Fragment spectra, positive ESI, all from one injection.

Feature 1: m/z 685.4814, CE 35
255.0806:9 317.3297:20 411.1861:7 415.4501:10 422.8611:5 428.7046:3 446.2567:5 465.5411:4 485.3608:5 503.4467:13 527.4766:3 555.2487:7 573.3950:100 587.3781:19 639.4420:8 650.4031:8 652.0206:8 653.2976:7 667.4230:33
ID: A weak lead: PA 35:3, C38H69O8P, [M+H]+. This scan alone may not settle the call. Estimated probability 0.69. Eluted at 39.4 min.
Peak formulas, by exact mass: 639.4420 C36H64O7P+ (loss of C2H6O); 573.3950 C31H58O7P+ (loss of C7H12O); 503.4467 C33H59O3+ (loss of C5H11O5P); 485.3608 C24H54O7P+

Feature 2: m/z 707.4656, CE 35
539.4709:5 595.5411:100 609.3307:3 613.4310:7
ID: Best ion formula, uncertain: C38H69NaO8P+. Another ion of the same compound would help confirm this. Much of the strong signal is not assigned to this ion. Eluted at 39.4 min.

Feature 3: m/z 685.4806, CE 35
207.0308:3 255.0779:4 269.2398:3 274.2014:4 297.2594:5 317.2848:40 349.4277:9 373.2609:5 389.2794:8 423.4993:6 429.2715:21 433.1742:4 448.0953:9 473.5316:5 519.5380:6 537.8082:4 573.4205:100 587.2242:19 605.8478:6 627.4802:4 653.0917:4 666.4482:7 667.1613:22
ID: Best ion formula, uncertain: C38H70O8P+. This scan alone may not settle the call. Eluted at 39.4 min.

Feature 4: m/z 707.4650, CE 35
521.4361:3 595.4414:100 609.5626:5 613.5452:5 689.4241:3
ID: A weak lead: PA 35:3, C38H69O8P, [M+Na]+. Another ion of the same compound would help confirm this. Estimated probability 0.66. Eluted at 39.4 min.

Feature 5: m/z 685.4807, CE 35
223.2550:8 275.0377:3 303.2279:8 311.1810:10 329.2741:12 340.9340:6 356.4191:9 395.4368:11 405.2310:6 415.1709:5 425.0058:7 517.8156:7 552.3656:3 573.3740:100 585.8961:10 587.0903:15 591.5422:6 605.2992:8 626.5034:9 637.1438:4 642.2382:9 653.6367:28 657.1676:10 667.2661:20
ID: Best ion formula, uncertain: C38H70O8P+. This scan alone may not settle the call. Much of the strong signal is not assigned to this ion. Eluted at 39.4 min.

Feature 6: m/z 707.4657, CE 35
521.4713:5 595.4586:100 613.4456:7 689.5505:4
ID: Best ion formula, uncertain: C38H69NaO8P+. Another ion of the same compound would help confirm this. Eluted at 39.4 min.

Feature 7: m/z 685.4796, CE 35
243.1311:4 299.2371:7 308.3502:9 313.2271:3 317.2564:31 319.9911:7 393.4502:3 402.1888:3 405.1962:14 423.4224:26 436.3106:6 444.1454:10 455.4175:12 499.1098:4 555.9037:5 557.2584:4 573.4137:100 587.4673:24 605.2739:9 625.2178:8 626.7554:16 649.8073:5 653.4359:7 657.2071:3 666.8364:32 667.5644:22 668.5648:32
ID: Best ion formula, uncertain: C38H70O8P+. This scan alone may not settle the call. Much of the strong signal is not assigned to this ion. Eluted at 39.5 min.

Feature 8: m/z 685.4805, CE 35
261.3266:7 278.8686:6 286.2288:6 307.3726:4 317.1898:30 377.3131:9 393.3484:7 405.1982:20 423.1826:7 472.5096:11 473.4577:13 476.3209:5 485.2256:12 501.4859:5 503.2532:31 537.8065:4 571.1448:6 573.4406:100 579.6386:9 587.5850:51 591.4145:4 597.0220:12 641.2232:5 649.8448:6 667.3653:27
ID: Best ion formula, uncertain: C38H70O8P+. This scan alone may not settle the call. Eluted at 39.5 min.

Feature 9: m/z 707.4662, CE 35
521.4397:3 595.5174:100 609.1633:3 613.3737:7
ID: Best ion formula, uncertain: C38H69NaO8P+. Another ion of the same compound would help confirm this. Much of the strong signal is not assigned to this ion. Eluted at 39.5 min.

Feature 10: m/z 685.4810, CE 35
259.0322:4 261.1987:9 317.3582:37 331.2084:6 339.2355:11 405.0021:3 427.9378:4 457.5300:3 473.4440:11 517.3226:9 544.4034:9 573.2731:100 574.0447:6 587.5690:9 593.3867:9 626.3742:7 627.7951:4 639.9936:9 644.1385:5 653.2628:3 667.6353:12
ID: Best ion formula, uncertain: C38H70O8P+. This scan alone may not settle the call. Much of the strong signal is not assigned to this ion. Eluted at 39.5 min.

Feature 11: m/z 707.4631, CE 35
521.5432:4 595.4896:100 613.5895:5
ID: Best ion formula, uncertain: C38H69NaO8P+. Another ion of the same compound would help confirm this. Eluted at 39.5 min.

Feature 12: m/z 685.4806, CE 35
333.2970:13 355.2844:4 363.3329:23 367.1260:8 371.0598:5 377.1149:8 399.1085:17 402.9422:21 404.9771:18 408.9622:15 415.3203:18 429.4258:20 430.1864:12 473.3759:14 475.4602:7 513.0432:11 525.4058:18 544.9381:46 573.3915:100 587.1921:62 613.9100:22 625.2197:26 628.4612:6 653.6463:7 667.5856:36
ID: Best ion formula, uncertain: C38H70O8P+. This scan alone may not settle the call. Much of the strong signal is not assigned to this ion. Eluted at 39.6 min.

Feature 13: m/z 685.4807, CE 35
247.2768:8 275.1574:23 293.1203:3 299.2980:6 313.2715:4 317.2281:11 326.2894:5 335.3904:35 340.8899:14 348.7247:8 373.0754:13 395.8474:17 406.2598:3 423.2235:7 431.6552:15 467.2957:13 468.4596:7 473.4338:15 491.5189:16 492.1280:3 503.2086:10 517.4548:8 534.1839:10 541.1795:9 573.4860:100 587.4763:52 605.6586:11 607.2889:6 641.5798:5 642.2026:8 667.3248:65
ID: A weak lead: PA 35:3, C38H69O8P, [M+H]+. This scan alone may not settle the call. Estimated probability 0.69. Eluted at 39.6 min.
Peak formulas, by exact mass: 587.4763 C34H68O5P+ (loss of C4H2O3); 573.4860 C37H65O4+ (loss of CH5O4P); 491.5189 C34H67O+ (loss of C4H3O7P); 473.4338 C32H57O2+; 317.2281 C24H29+; 313.2715 C19H37O3+

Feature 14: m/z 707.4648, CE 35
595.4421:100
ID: A weak lead: PA 35:3, C38H69O8P, [M+Na]+. Another ion of the same compound would help confirm this. Estimated probability 0.52. Eluted at 39.6 min.
Peak formulas, by exact mass: 595.4421 C33H65NaO5P+ (loss of C5H4O3)

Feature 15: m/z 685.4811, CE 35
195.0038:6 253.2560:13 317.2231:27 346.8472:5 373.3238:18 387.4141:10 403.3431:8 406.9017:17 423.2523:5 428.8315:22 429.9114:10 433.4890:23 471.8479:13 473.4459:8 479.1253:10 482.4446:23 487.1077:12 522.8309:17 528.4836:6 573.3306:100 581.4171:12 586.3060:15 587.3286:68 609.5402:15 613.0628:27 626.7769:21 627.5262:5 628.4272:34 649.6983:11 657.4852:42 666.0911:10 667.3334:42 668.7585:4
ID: Best ion formula, uncertain: C38H70O8P+. This scan alone may not settle the call. Much of the strong signal is not assigned to this ion. Eluted at 39.6 min.

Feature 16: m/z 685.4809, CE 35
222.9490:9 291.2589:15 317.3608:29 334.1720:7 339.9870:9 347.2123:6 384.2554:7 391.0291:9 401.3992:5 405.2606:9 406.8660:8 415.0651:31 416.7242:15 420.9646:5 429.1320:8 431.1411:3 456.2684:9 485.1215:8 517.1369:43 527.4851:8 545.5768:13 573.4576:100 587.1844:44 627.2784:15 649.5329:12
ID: Best ion formula, uncertain: C38H70O8P+. This scan alone may not settle the call. Much of the strong signal is not assigned to this ion. Eluted at 39.7 min.

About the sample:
Species named by the depositors: Brassica oleracea var. capitata
Acquired on: LTQ-FT (Thermo Fisher Scientific)
Sample metadata: cultivar: Hatukoi; tissue: leaf; organism: Brassica oleracea var. capitata
Dataset: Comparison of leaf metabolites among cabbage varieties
